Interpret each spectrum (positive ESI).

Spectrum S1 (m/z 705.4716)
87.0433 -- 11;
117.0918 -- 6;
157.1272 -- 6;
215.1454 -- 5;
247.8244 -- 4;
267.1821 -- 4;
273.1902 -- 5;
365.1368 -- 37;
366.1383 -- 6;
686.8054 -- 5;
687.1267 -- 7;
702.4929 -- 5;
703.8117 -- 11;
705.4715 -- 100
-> Fragments with one fitting formula: 117.0918 C6H13O2+, 87.0433 C4H7O2+. No confident formula. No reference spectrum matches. Elutes at 625 s.

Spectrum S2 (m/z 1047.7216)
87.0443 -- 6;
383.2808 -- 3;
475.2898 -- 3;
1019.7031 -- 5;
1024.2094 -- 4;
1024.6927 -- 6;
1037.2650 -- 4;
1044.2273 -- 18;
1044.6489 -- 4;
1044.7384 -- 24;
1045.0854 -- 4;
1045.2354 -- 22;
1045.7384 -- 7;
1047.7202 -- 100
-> Fragments with one fitting formula: 87.0443 C4H7O2+. No confident formula. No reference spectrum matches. Elutes at 625 s.

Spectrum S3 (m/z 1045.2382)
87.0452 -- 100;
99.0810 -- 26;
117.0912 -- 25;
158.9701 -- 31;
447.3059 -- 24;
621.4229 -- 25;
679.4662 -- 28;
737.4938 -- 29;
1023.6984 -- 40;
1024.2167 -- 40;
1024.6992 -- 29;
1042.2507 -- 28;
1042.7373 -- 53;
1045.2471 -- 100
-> Fragments with one fitting formula: 117.0912 C6H13O2+, 99.0810 C6H11O+. No confident formula. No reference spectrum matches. Elutes at 626 s.

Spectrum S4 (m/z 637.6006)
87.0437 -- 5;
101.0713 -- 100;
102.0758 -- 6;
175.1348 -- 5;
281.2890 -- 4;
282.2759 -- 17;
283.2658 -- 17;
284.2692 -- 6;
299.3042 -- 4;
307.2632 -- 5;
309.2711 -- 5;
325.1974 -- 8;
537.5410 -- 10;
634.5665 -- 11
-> Likely inorganic or metal-containing ion. This scan alone may not settle the call. Elutes at 628 s.

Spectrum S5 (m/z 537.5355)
281.2960 -- 19 <C18H37N2+>;
282.2798 -- 100 <C18H36NO+>;
283.2826 -- 20;
284.2876 -- 2;
299.3069 -- 25 <C18H39N2O+>;
300.3100 -- 4;
537.5360 -- 82 <precursor>
-> [M+H]+ of C34H68N2O2; a weak lead is N-[2-(hexadecanoylamino)ethyl]hexadecanamide, CCCCCCCCCCCCCCCC(=O)NCCNC(=O)CCCCCCCCCCCCCCC or something close to it. Likely class: Fatty Acyls. Elutes at 628 s.
Candidates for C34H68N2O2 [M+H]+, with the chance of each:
0.68 N-[2-(hexadecanoylamino)ethyl]hexadecanamide, CCCCCCCCCCCCCCCC(=O)NCCNC(=O)CCCCCCCCCCCCCCC
0.32 none of these

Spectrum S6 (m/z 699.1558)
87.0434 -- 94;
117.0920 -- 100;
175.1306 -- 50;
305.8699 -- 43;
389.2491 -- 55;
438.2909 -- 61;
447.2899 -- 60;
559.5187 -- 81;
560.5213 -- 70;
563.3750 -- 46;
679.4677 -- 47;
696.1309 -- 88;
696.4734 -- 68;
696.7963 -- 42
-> Fragments with one fitting formula: 87.0434 C4H7O2+. No confident formula. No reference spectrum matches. Elutes at 629 s.

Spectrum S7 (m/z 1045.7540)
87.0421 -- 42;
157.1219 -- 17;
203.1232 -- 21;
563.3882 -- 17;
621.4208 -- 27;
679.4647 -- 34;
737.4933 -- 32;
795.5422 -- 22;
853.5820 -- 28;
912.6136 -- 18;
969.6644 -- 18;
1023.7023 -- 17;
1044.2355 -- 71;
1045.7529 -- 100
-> No confident formula. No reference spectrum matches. Elutes at 631 s.

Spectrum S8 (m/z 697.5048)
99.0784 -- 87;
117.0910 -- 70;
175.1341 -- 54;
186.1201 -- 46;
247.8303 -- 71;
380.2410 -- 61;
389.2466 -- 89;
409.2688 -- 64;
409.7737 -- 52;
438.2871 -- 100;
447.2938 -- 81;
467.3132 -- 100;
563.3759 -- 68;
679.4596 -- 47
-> Fragments with one fitting formula: 117.0910 C6H13O2+. No confident formula. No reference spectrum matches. Elutes at 636 s.

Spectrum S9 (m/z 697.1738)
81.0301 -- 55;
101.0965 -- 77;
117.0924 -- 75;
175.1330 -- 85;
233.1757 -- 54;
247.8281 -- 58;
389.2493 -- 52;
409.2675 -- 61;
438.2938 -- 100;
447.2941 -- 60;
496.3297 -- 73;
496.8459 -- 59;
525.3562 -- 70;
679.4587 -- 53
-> Fragments with one fitting formula: 101.0965 C6H13O+. No confident formula. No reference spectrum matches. Elutes at 637 s.

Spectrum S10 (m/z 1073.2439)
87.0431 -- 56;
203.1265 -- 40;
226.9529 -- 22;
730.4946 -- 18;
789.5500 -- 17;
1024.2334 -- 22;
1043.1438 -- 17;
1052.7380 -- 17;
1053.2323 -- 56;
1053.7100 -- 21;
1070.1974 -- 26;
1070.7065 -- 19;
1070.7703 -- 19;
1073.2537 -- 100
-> Precursor loses HF to 1053.2323. Fragments with one fitting formula: 87.0431 C4H7O2+. No confident formula. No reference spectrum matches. Elutes at 642 s.

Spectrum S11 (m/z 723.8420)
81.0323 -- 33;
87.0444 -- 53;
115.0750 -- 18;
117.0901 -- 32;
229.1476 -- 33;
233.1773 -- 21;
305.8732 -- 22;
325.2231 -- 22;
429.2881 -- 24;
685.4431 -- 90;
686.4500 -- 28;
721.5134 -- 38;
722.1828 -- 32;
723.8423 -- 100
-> Fragments with one fitting formula: 87.0444 C4H7O2+. No confident formula. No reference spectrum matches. Elutes at 643 s.

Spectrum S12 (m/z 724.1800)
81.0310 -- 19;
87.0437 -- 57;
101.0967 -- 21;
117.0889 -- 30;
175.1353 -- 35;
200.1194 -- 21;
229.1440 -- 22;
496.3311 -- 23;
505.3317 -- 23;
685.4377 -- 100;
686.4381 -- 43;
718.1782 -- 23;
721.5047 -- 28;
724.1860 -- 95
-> Fragments with one fitting formula: 101.0967 C6H13O+, 87.0437 C4H7O2+. No confident formula. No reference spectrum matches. Elutes at 645 s.

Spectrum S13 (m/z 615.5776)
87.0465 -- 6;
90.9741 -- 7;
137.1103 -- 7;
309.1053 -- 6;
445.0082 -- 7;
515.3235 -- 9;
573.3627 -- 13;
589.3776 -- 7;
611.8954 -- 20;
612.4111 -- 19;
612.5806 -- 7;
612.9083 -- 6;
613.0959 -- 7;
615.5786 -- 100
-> Tentative composition C38H76N2NaO2+. This ion alone may not settle the call. Elutes at 646 s.

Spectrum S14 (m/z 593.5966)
90.9779 -- 4;
149.0193 -- 4;
282.2775 -- 5 <C18H36NO+>;
309.3301 -- 23;
310.3116 -- 82 <C20H40NO+>;
311.3130 -- 20;
327.3368 -- 24 <C20H43N2O+>;
526.9927 -- 5;
575.5731 -- 4;
590.3944 -- 15;
590.4346 -- 7;
590.7502 -- 7;
591.3972 -- 7;
593.5981 -- 100 <precursor>
-> [M+H]+ of C38H76N2O2; a weak lead is CCCCCCCCCCCCCCCCCC(=O)NCCNC(=O)CCCCCCCCCCCCCCCCC or something close to it. This scan alone may not settle the call. Elutes at 650 s.
Candidates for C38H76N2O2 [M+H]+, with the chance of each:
0.62 CCCCCCCCCCCCCCCCCC(=O)NCCNC(=O)CCCCCCCCCCCCCCCCC
0.05 CC(C)CCCCCCCCCCCCCCC(=O)NCCNC(=O)CCCCCCCCCCCCCCC(C)C
0.33 none of these

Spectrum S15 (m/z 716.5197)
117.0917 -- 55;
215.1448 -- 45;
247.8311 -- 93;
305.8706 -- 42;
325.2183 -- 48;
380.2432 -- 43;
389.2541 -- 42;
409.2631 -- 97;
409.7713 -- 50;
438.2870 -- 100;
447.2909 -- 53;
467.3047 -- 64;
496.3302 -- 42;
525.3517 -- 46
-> Fragments with one fitting formula: 117.0917 C6H13O2+. No confident formula. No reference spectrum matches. Elutes at 653 s.

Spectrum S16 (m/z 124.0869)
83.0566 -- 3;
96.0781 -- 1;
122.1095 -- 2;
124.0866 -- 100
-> The ion is C6H10N3+. Elutes at 656 s.

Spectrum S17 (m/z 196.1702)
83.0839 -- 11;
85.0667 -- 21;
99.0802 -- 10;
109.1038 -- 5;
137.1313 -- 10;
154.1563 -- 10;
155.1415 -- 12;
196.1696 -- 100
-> Tentative composition C12H22NO+. This scan alone may not settle the call. Elutes at 659 s.

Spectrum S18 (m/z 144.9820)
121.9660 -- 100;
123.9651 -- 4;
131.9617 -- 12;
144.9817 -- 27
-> Likely inorganic or metal-containing ion. Elutes at 662 s.

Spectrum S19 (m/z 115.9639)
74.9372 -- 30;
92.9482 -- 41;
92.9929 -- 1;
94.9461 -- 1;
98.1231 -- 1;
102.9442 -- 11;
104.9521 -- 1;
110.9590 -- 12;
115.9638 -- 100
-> Likely inorganic or metal-containing ion. Elutes at 664 s.

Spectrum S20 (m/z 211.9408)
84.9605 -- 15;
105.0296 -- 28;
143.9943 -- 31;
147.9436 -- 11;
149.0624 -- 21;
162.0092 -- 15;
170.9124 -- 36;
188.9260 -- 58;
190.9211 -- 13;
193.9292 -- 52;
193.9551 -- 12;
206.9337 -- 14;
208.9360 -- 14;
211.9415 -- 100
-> Likely inorganic or metal-containing ion. Elutes at 666 s.

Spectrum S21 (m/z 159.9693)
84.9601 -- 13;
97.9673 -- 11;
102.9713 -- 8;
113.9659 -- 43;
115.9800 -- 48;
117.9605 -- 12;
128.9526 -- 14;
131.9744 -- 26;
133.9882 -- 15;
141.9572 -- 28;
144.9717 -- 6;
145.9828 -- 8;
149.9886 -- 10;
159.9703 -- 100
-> Likely inorganic or metal-containing ion. Elutes at 667 s.

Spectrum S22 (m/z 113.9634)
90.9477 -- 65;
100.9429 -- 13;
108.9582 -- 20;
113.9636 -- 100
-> Likely iron adduct ion: FeC2H4NO+. Elutes at 668 s.

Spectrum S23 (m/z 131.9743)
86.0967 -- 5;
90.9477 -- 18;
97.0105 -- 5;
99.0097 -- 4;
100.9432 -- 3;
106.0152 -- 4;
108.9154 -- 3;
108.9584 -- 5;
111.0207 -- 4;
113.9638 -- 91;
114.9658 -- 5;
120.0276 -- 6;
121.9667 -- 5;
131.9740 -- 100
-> Likely inorganic or metal-containing ion. Elutes at 669 s.

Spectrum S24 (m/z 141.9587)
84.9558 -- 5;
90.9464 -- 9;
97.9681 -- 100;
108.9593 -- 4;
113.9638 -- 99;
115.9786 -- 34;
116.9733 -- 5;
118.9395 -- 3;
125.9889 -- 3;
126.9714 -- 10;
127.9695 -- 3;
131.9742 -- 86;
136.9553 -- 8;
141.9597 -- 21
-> Likely inorganic or metal-containing ion. Elutes at 671 s.

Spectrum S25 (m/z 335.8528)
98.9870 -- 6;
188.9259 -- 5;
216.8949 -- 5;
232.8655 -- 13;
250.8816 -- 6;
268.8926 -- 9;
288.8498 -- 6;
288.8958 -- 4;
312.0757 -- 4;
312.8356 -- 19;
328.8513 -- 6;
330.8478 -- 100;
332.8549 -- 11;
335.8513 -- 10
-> Likely inorganic or metal-containing ion. Elutes at 677 s.

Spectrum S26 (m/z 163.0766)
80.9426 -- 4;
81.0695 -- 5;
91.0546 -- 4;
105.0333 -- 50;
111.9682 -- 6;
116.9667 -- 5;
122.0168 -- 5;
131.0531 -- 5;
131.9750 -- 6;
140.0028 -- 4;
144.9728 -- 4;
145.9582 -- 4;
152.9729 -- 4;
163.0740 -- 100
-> Fragments with one fitting formula: 91.0546 C7H7+, 81.0695 C6H9+. No confident formula. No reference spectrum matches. Elutes at 677 s.

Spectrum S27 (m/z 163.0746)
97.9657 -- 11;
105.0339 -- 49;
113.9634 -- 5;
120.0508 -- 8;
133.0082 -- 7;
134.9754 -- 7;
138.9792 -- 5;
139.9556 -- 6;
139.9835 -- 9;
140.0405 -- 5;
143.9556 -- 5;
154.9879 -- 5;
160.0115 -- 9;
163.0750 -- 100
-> The ion is C10H11O2+. This scan alone may not settle the call. Elutes at 679 s.

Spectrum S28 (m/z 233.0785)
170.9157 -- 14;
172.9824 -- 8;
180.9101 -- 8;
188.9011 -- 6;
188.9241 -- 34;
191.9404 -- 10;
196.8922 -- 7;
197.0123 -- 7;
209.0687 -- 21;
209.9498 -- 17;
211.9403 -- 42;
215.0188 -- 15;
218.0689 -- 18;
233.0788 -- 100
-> The ion is C11H14NaO4+. This ion alone may not settle the call. Some main peaks are unassigned, so the spectrum may be mixed. Elutes at 679 s.

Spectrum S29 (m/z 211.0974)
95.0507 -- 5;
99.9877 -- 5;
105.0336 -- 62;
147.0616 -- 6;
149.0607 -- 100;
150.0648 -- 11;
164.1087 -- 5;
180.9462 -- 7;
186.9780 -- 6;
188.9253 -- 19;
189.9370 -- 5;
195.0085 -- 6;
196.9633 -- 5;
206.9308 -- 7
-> The ion is C11H15O4+. This scan alone may not settle the call. Elutes at 681 s.

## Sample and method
Source: Homo sapiens
MS platform: maXis
Sample: material: feces
Title: Danone fermentation study
MassIVE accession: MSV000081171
